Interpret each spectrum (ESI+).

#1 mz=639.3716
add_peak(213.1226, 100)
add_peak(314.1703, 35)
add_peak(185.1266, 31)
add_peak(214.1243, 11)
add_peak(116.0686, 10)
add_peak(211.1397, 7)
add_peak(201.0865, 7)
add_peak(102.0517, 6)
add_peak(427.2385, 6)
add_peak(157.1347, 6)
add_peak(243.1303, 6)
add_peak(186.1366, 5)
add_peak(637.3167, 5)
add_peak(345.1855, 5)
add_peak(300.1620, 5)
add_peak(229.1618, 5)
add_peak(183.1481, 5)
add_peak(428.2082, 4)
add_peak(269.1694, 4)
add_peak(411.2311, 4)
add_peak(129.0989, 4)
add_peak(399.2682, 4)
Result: Likely formula C30H50N6O9 ([M+H]+, ion C30H51N6O9+). Class: Polypeptides. Elutes at 209 s.
Fragment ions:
  m/z 300.1620 C18H22NO3+
  m/z 243.1303 C6H19N4O6+
  m/z 213.1226 C8H15N5O2+•
  m/z 186.1366 C7H16N5O+
  m/z 157.1347 C8H17N2O+

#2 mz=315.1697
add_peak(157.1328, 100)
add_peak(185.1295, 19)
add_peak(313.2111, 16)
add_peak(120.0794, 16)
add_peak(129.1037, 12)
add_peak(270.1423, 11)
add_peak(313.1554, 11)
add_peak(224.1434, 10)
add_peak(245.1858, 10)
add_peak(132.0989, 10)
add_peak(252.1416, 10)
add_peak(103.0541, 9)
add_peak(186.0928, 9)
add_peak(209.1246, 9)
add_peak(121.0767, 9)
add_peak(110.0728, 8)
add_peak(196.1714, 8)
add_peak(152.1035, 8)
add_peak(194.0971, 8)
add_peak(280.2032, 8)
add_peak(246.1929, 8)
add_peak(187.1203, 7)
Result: Small ions: 121.0767 C7H9N2+, 103.0541 C8H7+. Elutes at 211 s.

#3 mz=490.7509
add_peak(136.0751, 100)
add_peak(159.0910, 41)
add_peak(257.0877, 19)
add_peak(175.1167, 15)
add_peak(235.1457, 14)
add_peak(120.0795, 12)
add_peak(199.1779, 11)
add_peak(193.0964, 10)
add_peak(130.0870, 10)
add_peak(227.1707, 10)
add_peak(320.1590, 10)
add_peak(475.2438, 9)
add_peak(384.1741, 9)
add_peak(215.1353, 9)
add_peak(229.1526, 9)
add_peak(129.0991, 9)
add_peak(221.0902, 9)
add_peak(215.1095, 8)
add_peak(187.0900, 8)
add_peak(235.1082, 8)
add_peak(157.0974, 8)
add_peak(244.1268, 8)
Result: Small ions: 130.0870 C6H12NO2+. Elutes at 225 s.

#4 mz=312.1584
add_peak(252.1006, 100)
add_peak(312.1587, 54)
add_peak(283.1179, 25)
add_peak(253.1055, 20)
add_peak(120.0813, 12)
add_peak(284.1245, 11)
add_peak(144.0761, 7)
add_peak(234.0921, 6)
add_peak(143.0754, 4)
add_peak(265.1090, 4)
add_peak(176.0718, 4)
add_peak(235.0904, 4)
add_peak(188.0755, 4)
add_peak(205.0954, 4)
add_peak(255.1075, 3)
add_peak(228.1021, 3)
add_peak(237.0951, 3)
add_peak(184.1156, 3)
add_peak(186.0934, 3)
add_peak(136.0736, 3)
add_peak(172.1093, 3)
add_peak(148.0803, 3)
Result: Small ions: 120.0813 C8H10N+. Ranked ion formulas (unconfirmed): C15H26N3S2+, score 0.12. Elutes at 231 s.

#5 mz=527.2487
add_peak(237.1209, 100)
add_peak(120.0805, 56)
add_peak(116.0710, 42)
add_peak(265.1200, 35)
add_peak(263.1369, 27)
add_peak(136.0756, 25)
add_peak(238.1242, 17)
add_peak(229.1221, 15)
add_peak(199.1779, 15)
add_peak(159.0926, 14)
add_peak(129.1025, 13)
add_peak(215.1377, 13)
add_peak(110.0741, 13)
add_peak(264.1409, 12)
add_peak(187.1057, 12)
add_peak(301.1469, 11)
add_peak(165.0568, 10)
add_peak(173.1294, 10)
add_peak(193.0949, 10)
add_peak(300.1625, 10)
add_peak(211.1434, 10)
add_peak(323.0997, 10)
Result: Small ions: 159.0926 C10H11N2+, 120.0805 C8H10N+, 116.0710 C5H10NO2+. Elutes at 232 s.

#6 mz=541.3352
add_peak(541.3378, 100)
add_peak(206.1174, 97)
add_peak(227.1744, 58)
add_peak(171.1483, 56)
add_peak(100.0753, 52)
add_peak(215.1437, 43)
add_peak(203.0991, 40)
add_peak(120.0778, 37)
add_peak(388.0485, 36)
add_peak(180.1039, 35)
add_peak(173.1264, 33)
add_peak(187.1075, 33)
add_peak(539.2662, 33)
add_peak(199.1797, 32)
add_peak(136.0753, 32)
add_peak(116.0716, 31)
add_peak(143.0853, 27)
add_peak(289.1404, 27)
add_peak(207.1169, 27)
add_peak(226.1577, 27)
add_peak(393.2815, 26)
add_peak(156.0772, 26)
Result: Small ions: 156.0772 C6H10N3O2+, 143.0853 C11H11+, 116.0716 C5H10NO2+. Elutes at 233 s.

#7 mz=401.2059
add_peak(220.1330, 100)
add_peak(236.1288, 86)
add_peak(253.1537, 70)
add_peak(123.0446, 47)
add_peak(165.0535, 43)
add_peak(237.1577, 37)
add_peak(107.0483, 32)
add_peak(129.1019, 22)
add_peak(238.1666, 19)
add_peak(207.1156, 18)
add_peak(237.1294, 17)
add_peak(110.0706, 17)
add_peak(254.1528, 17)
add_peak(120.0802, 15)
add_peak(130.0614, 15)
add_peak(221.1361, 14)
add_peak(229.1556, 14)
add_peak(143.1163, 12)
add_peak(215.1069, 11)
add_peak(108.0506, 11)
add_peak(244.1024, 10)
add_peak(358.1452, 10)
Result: Small ions: 123.0446 C7H7O2+. Elutes at 241 s.

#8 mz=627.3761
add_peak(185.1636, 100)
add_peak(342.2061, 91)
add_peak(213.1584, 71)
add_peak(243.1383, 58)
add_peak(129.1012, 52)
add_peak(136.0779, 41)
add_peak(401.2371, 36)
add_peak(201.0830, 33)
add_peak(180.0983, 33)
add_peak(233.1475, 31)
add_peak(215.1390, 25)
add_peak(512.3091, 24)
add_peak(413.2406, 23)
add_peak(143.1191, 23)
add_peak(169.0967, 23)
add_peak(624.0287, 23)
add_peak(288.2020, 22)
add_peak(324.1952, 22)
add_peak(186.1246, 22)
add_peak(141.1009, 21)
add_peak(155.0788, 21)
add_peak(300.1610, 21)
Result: Small ions: 143.1191 C7H15N2O+. Elutes at 249 s.

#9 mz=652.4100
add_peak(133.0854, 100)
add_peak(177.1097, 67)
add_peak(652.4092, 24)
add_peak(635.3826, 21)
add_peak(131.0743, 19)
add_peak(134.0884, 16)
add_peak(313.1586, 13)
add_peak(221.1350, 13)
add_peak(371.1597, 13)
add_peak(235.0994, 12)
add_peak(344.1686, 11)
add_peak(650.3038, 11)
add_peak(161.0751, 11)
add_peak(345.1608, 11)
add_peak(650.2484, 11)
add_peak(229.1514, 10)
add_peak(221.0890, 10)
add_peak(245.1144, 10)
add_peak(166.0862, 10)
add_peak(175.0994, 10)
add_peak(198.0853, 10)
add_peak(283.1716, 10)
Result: Best ion formula, uncertain: C35H58NO10+. This spectrum alone may not be enough to confirm it. Elutes at 251 s.

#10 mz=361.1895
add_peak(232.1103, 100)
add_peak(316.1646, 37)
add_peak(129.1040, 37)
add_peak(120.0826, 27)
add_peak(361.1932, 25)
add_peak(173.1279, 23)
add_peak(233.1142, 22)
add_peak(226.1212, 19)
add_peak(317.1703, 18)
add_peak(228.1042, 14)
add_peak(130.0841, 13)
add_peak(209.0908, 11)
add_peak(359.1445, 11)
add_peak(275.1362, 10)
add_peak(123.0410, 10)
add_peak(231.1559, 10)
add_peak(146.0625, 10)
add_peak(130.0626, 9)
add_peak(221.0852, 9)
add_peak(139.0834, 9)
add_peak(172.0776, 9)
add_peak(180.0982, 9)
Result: No confident match or formula. Elutes at 253 s.

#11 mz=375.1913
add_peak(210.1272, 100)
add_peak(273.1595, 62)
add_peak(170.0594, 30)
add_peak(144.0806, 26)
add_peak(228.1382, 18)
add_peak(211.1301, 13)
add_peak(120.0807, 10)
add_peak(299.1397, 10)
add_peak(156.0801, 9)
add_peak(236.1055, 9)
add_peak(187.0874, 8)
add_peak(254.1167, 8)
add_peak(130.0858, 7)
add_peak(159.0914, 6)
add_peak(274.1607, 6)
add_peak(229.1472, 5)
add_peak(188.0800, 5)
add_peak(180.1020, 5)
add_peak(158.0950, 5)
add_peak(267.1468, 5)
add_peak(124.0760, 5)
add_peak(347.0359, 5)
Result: Small ions: 144.0806 C10H10N+, 120.0807 C8H10N+. Elutes at 257 s.

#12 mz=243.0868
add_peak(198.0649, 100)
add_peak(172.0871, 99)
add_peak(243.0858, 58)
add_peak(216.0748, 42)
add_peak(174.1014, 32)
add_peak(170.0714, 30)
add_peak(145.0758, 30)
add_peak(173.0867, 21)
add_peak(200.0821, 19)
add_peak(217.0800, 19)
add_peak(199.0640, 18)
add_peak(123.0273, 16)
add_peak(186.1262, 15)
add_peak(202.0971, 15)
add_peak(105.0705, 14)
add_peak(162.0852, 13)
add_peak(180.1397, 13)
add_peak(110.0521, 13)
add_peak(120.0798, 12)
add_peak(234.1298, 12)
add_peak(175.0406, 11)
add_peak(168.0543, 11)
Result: Best ion formula, uncertain: C10H12N4NaO2+. Elutes at 259 s.
Fragment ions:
  m/z 243.0858 C10H12N4NaO2+ precursor
  m/z 216.0748 C9H11N3NaO2+ (HCN lost)
  m/z 198.0649 C9H9N3NaO+ (CH3NO lost)
  m/z 172.0871 C10H10N3+ (H2NNaO2 lost)
  m/z 170.0714 C10H8N3+ (H4NNaO2 lost)
  m/z 168.0543 C8H7N3Na+ (C2H5NO2 lost)
  m/z 145.0758 C9H9N2+ (CH3N2NaO2 lost)
  m/z 105.0705 C8H9+ (C2H3N4NaO2 lost)

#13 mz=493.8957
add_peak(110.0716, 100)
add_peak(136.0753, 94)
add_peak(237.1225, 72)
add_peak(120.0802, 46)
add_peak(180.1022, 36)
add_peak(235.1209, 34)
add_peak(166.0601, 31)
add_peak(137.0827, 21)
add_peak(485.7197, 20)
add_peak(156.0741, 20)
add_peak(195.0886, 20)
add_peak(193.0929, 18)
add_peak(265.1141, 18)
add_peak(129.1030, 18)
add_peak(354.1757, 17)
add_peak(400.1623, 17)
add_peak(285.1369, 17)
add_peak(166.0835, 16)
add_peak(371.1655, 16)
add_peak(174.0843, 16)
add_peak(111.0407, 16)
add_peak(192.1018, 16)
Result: Small ions: 129.1030 C6H13N2O+, 110.0716 C5H8N3+. Elutes at 265 s.

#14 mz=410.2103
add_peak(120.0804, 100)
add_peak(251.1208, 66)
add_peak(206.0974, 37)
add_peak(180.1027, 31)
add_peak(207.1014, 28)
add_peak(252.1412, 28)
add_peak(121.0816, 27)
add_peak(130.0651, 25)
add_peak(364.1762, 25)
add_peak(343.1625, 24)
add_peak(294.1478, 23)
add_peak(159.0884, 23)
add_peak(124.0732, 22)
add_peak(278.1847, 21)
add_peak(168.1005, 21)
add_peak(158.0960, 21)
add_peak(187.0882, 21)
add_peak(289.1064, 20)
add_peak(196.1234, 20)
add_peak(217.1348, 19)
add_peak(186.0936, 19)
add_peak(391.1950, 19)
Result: Small ions: 130.0651 C9H8N+. Elutes at 271 s.

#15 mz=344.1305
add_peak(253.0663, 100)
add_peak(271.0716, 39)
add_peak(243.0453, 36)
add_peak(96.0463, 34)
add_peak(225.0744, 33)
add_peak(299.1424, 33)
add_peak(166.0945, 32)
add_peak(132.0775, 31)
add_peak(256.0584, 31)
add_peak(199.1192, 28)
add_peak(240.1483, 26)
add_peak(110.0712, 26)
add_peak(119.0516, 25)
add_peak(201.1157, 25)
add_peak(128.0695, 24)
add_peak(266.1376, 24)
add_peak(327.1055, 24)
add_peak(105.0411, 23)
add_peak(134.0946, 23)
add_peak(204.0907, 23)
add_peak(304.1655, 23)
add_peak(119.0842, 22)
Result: Losses from the precursor: C3H9NO2 to 253.0663. Small ions: 110.0712 C5H8N3+. Elutes at 272 s.

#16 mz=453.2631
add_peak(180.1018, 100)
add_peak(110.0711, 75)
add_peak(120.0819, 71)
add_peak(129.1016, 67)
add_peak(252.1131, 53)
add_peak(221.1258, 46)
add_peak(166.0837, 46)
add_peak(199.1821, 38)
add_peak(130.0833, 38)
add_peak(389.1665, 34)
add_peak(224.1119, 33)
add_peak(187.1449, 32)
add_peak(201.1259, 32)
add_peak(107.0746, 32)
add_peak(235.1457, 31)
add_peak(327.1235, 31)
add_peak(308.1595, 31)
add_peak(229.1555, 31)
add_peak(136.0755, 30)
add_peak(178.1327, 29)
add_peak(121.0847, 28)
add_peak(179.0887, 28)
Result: Small ions: 120.0819 C8H10N+, 110.0711 C5H8N3+. Elutes at 277 s.

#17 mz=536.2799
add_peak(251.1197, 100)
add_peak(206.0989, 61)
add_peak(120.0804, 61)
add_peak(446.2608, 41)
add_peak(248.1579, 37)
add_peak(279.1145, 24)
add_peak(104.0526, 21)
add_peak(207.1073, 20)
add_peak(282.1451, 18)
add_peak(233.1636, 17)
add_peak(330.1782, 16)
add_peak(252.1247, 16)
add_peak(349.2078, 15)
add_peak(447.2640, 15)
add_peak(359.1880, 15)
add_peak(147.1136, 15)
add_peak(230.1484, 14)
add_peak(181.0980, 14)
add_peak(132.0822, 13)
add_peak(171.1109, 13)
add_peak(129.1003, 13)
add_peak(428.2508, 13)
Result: Small ions: 147.1136 C6H15N2O2+, 120.0804 C8H10N+. Elutes at 282 s.

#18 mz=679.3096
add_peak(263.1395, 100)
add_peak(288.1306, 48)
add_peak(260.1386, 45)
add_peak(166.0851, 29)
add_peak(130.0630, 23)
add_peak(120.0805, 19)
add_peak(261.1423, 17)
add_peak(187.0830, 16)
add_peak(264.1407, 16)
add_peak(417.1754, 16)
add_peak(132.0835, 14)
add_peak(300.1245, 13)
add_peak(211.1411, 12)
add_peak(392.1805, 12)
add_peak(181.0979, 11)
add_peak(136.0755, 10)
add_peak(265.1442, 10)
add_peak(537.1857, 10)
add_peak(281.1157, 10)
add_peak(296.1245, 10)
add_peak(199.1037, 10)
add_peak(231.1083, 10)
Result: Small ions: 120.0805 C8H10N+. Elutes at 286 s.

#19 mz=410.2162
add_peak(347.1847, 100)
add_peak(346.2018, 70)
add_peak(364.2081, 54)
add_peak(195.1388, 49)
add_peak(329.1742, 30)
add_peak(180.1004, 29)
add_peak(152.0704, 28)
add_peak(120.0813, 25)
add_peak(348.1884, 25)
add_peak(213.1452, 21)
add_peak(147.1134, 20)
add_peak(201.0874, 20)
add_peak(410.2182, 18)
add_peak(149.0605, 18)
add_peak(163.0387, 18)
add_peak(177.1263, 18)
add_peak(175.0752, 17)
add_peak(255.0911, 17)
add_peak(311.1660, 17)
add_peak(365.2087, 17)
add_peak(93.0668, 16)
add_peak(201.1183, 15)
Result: Losses from the precursor: CH2O2 to 364.2081. Small ions: 147.1134 C6H15N2O2+, 120.0813 C8H10N+. Elutes at 290 s.

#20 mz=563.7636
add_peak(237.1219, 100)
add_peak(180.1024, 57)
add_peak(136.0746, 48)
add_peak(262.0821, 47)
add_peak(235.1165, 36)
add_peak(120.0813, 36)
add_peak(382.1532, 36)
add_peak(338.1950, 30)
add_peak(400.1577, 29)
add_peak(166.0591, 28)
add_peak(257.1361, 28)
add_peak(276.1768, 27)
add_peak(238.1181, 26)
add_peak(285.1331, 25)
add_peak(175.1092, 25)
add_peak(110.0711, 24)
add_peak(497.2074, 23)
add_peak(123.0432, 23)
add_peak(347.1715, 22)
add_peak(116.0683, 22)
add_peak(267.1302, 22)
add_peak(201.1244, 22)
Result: Small ions: 120.0813 C8H10N+, 110.0711 C5H8N3+. Elutes at 291 s.

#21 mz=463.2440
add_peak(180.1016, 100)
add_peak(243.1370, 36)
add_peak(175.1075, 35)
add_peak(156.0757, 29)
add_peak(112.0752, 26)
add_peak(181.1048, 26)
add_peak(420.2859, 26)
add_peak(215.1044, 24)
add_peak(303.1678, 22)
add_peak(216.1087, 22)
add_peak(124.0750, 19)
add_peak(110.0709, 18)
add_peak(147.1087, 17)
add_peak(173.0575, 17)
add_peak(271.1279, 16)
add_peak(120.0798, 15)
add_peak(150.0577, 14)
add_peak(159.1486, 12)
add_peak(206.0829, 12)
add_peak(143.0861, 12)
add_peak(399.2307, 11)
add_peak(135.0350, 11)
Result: Small ions: 143.0861 C11H11+, 110.0709 C5H8N3+. Elutes at 291 s.

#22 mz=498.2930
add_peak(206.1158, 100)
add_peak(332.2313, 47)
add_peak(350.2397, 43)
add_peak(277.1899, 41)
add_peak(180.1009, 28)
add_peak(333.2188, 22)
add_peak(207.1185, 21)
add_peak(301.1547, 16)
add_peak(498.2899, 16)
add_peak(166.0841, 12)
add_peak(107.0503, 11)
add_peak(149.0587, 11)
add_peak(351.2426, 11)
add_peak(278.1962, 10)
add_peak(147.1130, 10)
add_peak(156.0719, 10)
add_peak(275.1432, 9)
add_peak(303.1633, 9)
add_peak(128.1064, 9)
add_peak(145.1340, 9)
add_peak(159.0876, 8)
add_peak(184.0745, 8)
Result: Small ions: 147.1130 C6H15N2O2+, 107.0503 C7H7O+. Elutes at 294 s.

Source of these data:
Listed for the study as a whole: Homo sapiens, Rattus norvegicus
MS platform: maXis
Preparation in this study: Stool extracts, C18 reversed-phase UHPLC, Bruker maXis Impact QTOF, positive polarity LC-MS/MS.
Material: stool
Method: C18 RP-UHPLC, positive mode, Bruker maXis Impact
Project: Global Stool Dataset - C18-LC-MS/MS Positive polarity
